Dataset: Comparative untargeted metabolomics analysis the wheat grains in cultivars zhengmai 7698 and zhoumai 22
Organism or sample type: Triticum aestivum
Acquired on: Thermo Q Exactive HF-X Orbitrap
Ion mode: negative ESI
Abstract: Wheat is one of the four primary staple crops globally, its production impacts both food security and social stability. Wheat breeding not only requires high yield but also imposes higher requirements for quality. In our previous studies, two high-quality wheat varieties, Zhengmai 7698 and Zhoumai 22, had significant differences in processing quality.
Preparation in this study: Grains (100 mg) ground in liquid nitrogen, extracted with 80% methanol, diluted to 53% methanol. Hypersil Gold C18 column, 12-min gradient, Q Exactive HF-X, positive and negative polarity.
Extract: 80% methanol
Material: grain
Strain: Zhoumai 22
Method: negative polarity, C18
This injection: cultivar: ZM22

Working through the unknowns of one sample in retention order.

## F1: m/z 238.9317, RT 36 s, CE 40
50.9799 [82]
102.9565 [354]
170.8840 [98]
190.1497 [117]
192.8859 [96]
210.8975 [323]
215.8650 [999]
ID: Likely inorganic or metal-containing ion. (p = 0.65) The spectrum may be mixed.

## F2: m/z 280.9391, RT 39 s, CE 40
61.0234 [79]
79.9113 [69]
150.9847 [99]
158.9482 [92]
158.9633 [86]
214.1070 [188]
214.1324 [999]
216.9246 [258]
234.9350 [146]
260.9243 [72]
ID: Likely inorganic or metal-containing ion. A better scan would help confirm this. (p = 0.78) The spectrum may be mixed.

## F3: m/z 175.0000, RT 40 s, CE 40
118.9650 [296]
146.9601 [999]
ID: Likely inorganic or metal-containing ion. (p = 0.80) The spectrum may be mixed.

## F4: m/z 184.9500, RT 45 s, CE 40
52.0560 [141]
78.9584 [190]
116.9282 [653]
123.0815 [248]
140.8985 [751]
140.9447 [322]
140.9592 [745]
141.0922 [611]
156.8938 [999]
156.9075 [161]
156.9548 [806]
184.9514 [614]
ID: Likely inorganic or metal-containing ion. (p = 0.80) The spectrum may be mixed.

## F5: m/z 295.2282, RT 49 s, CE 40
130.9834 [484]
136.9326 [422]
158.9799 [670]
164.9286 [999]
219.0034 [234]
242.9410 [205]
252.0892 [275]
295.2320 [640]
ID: Likely inorganic or metal-containing ion. (p = 0.80) The spectrum may be mixed.

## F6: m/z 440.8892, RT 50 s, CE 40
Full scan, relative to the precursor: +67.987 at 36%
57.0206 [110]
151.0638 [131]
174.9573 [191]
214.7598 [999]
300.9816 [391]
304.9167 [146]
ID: Likely inorganic or metal-containing ion. (p = 0.65)

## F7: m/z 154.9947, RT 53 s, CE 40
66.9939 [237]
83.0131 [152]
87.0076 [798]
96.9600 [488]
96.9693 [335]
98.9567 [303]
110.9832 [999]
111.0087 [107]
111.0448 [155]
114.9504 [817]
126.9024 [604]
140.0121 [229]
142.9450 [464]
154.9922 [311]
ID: No confident match or formula. The spectrum may be mixed.

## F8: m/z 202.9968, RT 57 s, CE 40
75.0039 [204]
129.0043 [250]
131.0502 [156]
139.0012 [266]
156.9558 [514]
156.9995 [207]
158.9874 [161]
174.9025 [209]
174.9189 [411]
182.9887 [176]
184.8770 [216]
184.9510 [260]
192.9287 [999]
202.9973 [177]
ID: Likely inorganic or metal-containing ion. (p = 0.80) The spectrum may be mixed.
